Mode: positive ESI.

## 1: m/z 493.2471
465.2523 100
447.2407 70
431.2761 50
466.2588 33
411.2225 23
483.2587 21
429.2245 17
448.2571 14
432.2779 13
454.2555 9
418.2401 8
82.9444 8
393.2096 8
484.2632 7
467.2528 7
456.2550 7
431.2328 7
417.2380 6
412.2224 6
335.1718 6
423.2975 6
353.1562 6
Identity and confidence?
Tentative composition C27H33N4O5+. This scan alone may not settle the call. Confidence 0.81. Observed at 4.9 min.
Annotated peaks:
  335.1718: C16H23N4O4+
  393.2096: C26H25N4+
  412.2224: C23H30N3O4+
  429.2245: C23H31N3O5+•
  447.2407: C26H31N4O3+
  465.2523: C26H33N4O4+

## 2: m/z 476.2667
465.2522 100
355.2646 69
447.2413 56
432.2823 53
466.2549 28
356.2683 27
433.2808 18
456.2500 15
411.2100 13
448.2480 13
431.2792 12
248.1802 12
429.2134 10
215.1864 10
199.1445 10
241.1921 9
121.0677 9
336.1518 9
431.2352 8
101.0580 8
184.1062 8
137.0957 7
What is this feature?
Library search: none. Formula: undetermined. Observed at 4.9 min.

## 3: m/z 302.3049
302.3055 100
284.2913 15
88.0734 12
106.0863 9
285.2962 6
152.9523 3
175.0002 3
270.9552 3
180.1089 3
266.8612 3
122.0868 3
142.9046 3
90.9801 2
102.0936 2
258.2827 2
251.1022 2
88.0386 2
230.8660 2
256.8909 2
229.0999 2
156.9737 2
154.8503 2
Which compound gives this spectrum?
The ion is C18H40NO2+. Observed at 5.0 min.

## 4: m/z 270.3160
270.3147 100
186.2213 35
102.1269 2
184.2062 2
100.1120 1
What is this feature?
The ion is C18H40N+. This scan alone may not settle the call. Confidence 0.96. Observed at 5.3 min.
Annotated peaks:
  100.1120: C6H14N+
  102.1269: C6H16N+
  184.2062: C12H26N+
  186.2213: C12H28N+
  270.3147: C18H40N+ (precursor)

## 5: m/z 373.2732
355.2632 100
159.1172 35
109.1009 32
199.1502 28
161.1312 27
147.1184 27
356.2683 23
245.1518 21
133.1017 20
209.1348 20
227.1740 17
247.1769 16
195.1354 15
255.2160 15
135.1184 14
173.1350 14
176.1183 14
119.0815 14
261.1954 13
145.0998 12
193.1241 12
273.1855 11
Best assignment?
The ion is C24H37O3+. Observed at 5.6 min.

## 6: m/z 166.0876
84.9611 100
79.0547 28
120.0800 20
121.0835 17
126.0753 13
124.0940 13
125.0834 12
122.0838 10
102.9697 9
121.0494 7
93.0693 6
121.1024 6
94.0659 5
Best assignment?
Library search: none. Formula: undetermined. By mass alone: 94.0659 C6H8N+, 93.0693 C7H9+, 79.0547 C6H7+. Observed at 5.7 min.

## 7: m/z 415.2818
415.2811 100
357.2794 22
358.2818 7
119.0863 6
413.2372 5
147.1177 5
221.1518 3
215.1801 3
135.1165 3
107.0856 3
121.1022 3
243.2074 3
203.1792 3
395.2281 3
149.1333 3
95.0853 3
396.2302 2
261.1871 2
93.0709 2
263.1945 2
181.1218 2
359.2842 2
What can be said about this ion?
Likely Deoxycholic acid, CC(CCC(=O)O)C1CCC2C3CCC4CC(O)CCC4(C)C3CC(O)C12C or a close isomer (C24H40O4, [M+Na]+). Confidence 0.86. Observed at 5.8 min.
Annotated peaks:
  95.0853: C7H11+
  107.0856: C8H11+
  119.0863: C9H11+
  135.1165: C10H15+
  147.1177: C11H15+
  149.1333: C11H17+
  181.1218: C11H17O2+
  203.1792: C15H23+
  215.1801: C16H23+
  221.1518: C12H22NaO2+
  357.2794: C24H37O2+
  415.2811: C24H40NaO4+ (precursor)
Structure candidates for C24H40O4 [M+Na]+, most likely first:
  Deoxycholic acid, CC(CCC(=O)O)C1CCC2C3CCC4CC(O)CCC4(C)C3CC(O)C12C (0.33)
  CC(CCC(=O)O)C1CCC2C3CCC4CC(O)CCC4(C)C3C(O)CC12C (0.08)
  CC(CCC(=O)O)C1CC(O)C2C3CCC4CC(O)CCC4(C)C3CCC12C (0.04)
  Avideoxycholic acid, CC(CCC(=O)O)C1C(O)CC2C3CCC4CC(O)CCC4(C)C3CCC21C (0.04)
  1beta,3alpha-Dihydroxy-5beta-cholan-24-oic Acid, CC(CCC(=O)O)C1CCC2C3CCC4CC(O)CC(O)C4(C)C3CCC12C (0.03)
  none of these (0.48)

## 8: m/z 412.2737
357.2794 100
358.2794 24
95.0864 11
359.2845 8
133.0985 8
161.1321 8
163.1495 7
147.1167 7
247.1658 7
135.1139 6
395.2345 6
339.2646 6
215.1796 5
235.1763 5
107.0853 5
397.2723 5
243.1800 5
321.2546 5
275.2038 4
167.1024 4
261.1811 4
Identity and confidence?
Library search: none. Formula: undetermined. By mass alone: 161.1321 C12H17+, 147.1167 C11H15+, 95.0864 C7H11+. Observed at 5.9 min.

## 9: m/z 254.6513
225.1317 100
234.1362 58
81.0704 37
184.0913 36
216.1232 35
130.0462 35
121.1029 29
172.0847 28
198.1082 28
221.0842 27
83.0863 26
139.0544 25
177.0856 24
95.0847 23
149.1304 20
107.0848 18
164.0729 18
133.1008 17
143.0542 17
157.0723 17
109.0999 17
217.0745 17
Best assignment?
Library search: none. Formula: undetermined. Observed at 5.9 min.

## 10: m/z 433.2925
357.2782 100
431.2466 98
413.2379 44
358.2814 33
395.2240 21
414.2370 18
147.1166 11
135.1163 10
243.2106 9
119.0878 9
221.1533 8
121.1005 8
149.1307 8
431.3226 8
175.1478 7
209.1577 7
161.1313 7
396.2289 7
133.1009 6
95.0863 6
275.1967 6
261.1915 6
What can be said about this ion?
The ion is C24H42NaO5+. This ion alone may not settle the call. Much of the strong signal is not assigned to this ion. Observed at 5.9 min.

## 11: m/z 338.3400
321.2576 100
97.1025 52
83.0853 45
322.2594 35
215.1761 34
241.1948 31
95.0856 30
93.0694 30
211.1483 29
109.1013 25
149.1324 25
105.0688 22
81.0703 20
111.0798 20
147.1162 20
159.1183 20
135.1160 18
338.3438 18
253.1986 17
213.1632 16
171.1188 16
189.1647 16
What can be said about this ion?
Tentative composition C22H44NO+. This scan alone may not settle the call. Observed at 5.9 min.

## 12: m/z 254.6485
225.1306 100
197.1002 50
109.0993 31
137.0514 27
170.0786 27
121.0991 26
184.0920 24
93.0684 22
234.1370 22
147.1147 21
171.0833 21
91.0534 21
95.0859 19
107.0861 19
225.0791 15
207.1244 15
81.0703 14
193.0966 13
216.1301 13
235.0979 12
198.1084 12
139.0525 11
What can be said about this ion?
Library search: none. Formula: undetermined. Observed at 5.9 min.

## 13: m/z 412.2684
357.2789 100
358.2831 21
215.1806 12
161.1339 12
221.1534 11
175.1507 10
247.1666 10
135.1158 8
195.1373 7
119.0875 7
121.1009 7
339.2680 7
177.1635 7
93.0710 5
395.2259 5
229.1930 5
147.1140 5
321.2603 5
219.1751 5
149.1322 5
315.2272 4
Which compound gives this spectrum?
Tentative composition C22H38NO6+. This scan alone may not settle the call. Much of the strong signal is not assigned to this ion. Observed at 5.9 min.

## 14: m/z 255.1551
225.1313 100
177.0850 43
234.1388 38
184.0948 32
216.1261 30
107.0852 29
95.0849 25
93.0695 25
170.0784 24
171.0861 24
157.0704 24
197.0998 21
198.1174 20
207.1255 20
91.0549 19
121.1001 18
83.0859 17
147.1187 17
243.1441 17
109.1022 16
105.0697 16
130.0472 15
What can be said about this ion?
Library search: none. Formula: undetermined. By mass alone: 91.0549 C7H7+, 83.0859 C6H11+. Observed at 5.9 min.

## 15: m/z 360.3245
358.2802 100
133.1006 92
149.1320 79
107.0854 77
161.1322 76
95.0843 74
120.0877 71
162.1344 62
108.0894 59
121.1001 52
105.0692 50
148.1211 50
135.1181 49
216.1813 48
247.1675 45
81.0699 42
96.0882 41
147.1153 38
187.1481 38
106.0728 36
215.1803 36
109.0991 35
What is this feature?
Tentative composition C24H42NO+. This scan alone may not settle the call. Much of the strong signal is not assigned to this ion. Observed at 6.0 min.

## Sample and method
MS platform: maXis
Extract: methanol
Strain: Finegoldia magna SY01
Medium: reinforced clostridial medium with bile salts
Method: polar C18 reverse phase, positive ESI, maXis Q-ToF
Run type: medium control
Time: 72 h anaerobic incubation
Dataset: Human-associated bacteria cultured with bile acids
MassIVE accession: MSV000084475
